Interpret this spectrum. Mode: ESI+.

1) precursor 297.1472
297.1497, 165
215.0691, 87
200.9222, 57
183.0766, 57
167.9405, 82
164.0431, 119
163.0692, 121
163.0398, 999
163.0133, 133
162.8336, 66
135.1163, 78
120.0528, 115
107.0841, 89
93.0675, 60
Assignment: Ion formula C19H21O3+; adduct and structure open. This scan alone may not settle the call. RT = 5.6 min

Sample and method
Source: Citrus sinensis
Acquired on: maXis 4G
Preparation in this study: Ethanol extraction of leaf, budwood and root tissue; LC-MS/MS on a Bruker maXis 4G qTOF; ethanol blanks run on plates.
Strain: Ruby Red scion
Extract: ethanol
Setting: orchard grove
Health: Sick
Genotype: rootstock 897 (Cleo x Flying Dragon Trifoliate)
Material: Budwood
Disease rating: 3
Title: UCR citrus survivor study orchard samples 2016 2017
